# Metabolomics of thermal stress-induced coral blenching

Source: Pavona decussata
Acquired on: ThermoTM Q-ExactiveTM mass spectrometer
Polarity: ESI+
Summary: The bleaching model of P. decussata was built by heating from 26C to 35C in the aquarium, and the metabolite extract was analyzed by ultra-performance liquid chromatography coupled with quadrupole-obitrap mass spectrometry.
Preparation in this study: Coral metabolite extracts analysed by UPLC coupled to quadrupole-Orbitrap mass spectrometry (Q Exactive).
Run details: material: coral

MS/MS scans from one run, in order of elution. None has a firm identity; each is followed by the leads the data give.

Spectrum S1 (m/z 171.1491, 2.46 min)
(55.0550, 5)[C4H7+] (57.0704, 3)[C4H9+] (69.0704, 13)[C5H9+] (72.0449, 27)[C3H6NO+ loss of C6H13N] (83.0859, 11)[C6H11+ loss of C3H8N2O] (89.0713, 53)[C3H9N2O+ loss of C6H10] (97.1014, 3)[C7H13+ loss of C2H6N2O] (111.0806, 2)[C7H11O+ loss of C2H8N2]
(125.1327, 3) (171.1491, 100)[C9H19N2O+ precursor]
What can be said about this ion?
Tentatively 3-Cyclohexyl-1,1-dimethylurea, CN(C)C(=O)NC1CCCCC1 (C9H18N2O, [M+H]+).
Possible structures for C9H18N2O [M+H]+ (probability): 3-Cyclohexyl-1,1-dimethylurea, CN(C)C(=O)NC1CCCCC1, p=0.61 | other, p=0.39

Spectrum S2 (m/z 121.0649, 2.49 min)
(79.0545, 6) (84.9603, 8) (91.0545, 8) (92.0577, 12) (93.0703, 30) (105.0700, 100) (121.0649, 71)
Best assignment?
The ion is C8H9O+.

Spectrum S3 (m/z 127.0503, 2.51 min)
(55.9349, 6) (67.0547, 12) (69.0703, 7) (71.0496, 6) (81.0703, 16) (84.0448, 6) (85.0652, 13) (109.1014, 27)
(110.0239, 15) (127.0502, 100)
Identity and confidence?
Likely formula C5H6N2O2 ([M+H]+, ion C5H7N2O2+).

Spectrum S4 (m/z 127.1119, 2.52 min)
(55.9349, 25) (67.0547, 24)[C5H7+ loss of C3H8O] (69.0703, 20)[C5H9+ loss of C3H6O] (71.0496, 16)[C4H7O+ loss of C4H8] (81.0704, 44)[C6H9+ loss of C2H6O] (84.0448, 20) (85.0651, 30)[C5H9O+ loss of C3H6] (109.0398, 26)
(109.1014, 100)[C8H13+ loss of H2O] (110.0239, 80)
Identity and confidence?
Likely formula C8H14O ([M+H]+, ion C8H15O+).
Possible structures for C8H14O [M+H]+ (probability): Oct-1-en-3-one, C=CC(=O)CCCCC, p=0.34 | 2-methylhept-4-enal, CCC=CCC(C)C=O, p=0.14 | 5-Octenal, CCC=CCCCC=O, p=0.11 | 6-methylhept-5-enal, CC(C)=CCCCC=O, p=0.06 | 2,5-dimethylhex-4-enal, CC(C)=CCC(C)C=O, p=0.05 | other, p=0.30

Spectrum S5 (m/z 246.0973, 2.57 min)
(87.0555, 5) (104.0708, 4)[C4H10NO2+] (143.1178, 11) (144.0655, 7)[C6H10NO3+] (152.0706, 7)[C8H10NO2+ loss of C2H6O4] (166.0866, 4)[C9H12NO2+ loss of CH4O4] (187.1073, 6) (200.0919, 16)[C9H14NO4+ loss of CH2O2]
(212.0917, 8) (246.0970, 100)[C10H16NO6+ precursor]
Which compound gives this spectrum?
Ion formula probably C10H16NO6+.

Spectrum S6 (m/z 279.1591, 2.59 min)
(57.0704, 10)[C4H9+] (111.0281, 3) (149.0234, 100)[C8H5O3+] (150.0273, 5) (205.0853, 4) (216.1233, 9)
What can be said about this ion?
Likely formula C16H22O4 ([M+H]+, ion C16H23O4+). Class: Benzene and substituted derivatives.
Possible structures for C16H22O4 [M+H]+ (probability): Dibutyl phthalate, CCCCOC(=O)c1ccccc1C(=O)OCCCC, p=0.30 | Diisobutyl phthalate, CC(C)COC(=O)c1ccccc1C(=O)OCC(C)C, p=0.09 | other, p=0.61

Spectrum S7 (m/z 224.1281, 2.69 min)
(58.0658, 8)[C3H8N+] (74.0603, 8)[C3H8NO+] (86.0968, 10)[C5H12N+] (93.0698, 10)[C7H9+] (121.0647, 11)[C8H9O+] (129.1022, 12) (149.0234, 36) (165.0550, 30)[C9H9O3+ loss of C3H9N]
(177.0552, 12) (224.1280, 100)[C12H18NO3+ precursor]
Best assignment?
Ion formula probably C12H18NO3+. This spectrum alone may not be enough to confirm it.

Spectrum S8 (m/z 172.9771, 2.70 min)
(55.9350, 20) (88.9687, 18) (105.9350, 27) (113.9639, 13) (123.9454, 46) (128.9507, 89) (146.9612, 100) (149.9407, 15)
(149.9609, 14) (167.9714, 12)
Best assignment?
Reads as inorganic or metal-containing ion.
